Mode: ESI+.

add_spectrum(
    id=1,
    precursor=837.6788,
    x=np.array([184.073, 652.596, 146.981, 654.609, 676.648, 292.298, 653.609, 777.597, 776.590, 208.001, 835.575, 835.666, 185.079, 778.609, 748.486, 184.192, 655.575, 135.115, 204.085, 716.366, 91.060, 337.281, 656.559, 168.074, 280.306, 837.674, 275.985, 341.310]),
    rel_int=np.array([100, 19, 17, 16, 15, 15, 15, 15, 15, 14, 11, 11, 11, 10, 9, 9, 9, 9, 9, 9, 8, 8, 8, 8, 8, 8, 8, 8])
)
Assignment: Ion formula probably C47H95N2NaO6P+. This ion alone may not settle the call. Observed at 11.7 min.
Fragment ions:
  778.609: C44H86NNaO6P+ (C3H9N lost)
  837.674: C47H95N2NaO6P+ precursor

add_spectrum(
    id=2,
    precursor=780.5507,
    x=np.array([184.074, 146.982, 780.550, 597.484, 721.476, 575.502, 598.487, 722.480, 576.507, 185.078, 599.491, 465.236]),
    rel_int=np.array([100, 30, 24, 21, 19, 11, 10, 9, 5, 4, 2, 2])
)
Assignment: Ion formula probably C42H80NNaO8P+. Likely class: Glycerophospholipids. Observed at 12.5 min.
Fragment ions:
  146.982: C2H5NaO4P+
  721.476: C39H71NaO8P+ (C3H9N lost)
  780.550: C42H80NNaO8P+ precursor

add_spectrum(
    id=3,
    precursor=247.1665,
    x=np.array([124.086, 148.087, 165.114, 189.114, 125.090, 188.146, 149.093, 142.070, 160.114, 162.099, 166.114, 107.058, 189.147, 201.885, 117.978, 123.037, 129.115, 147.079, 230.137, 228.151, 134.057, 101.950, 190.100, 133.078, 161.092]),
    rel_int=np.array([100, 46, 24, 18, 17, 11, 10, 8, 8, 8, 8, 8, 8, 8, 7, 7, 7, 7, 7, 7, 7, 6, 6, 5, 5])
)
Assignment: Ion formula probably C12H19N6+. The call may need more than this one scan. Observed at 11.6 min.
Fragment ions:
  124.086: C6H10N3+ (C6H9N3 lost)
  148.087: C8H10N3+ (C4H9N3 lost)
  165.114: C8H13N4+ (C4H6N2 lost)
  189.114: C10H13N4+ (C2H6N2 lost)

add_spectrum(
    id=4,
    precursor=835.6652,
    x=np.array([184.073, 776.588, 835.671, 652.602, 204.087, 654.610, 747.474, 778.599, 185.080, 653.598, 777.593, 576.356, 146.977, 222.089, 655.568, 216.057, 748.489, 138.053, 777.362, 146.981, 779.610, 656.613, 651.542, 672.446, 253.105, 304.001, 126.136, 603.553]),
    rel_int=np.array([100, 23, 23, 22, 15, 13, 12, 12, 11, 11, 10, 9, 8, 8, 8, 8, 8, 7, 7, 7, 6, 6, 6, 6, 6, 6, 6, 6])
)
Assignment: Ion formula probably C49H92N2O6P+. Likely class: Sphingolipids. Observed at 11.8 min.
Fragment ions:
  652.602: C44H78NO2+ (C5H14NO4P lost)
  776.588: C46H83NO6P+ (C3H9N lost)
  779.610: C45H84N2O6P+ (C4H8 lost)
  835.671: C49H92N2O6P+ precursor

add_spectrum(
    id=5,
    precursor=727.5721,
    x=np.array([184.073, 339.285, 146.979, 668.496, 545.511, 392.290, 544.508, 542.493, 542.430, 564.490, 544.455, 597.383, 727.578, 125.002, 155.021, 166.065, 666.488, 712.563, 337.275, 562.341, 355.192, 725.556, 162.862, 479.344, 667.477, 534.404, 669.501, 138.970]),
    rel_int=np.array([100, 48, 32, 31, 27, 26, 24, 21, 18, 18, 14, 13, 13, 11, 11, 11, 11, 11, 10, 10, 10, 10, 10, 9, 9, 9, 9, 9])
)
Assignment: Likely formula C41H79N2O6P ([M+H]+, ion C41H80N2O6P+). Observed at 11.7 min.
Fragment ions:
  155.021: C2H8N2O4P+
  166.065: C12H8N+
  392.290: C20H43NO4P+
  542.430: C31H61NO4P+ (C10H19NO2 lost)
  542.493: C36H64NO2+ (C5H16NO4P lost)
  544.508: C36H66NO2+ (C5H14NO4P lost)
  668.496: C38H71NO6P+ (C3H9N lost)
  727.578: C41H80N2O6P+ precursor

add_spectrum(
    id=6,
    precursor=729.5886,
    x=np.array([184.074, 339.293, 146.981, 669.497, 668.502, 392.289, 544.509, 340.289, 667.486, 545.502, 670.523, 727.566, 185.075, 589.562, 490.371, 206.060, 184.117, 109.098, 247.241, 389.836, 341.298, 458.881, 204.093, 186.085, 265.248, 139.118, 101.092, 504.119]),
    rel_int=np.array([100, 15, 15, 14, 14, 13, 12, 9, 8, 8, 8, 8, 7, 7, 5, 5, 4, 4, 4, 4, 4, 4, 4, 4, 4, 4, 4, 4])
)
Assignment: Probably SM 36:2;O2, C41H81N2O6P, as [M+H]+. Observed at 11.6 min.
Fragment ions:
  247.241: C18H31+
  392.289: C20H43NO4P+
  544.509: C36H66NO2+ (C5H16NO4P lost)

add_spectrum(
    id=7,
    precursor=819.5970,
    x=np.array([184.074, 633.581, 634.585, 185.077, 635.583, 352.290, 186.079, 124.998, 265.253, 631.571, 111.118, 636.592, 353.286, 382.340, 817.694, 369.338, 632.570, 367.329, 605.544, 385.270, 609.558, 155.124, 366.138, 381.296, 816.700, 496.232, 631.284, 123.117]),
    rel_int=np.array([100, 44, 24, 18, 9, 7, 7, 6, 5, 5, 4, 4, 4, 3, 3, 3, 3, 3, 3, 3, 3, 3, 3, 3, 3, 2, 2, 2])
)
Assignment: A weak lead: PS 38:1, C44H84NO10P, [M+H]+. What was isolated is the M+1 isotope of that ion. Observed at 12.1 min.

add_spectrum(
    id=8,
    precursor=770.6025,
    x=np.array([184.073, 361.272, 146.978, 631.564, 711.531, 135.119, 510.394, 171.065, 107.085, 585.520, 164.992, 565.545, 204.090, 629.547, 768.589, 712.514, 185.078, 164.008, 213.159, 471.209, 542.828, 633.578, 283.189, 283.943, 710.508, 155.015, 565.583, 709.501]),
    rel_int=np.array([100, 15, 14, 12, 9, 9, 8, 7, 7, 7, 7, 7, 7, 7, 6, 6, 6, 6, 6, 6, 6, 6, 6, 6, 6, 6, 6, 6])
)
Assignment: Likely formula C44H84NO7P ([M+H]+, ion C44H85NO7P+). Likely class: Glycerophospholipids. Observed at 11.9 min.
Fragment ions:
  107.085: C8H11+
  171.065: C8H11O4+
  283.189: C16H27O4+
  361.272: C23H37O3+
  510.394: C26H57NO6P+
  585.520: C39H69O3+ (C5H16NO4P lost)
  629.547: C41H73O4+ (C3H12NO3P lost)
  631.564: C41H75O4+ (C3H10NO3P lost)
  633.578: C41H77O4+ (C3H8NO3P lost)
  711.531: C41H76O7P+ (C3H9N lost)

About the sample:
Organism or sample type: Homo sapiens
Instrument: maXis
Preparation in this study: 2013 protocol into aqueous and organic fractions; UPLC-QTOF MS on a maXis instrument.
Sample: material: gastrointestinal mucosal biopsy or stool; method: organic extract, maXis
Title: Human dataset
Repository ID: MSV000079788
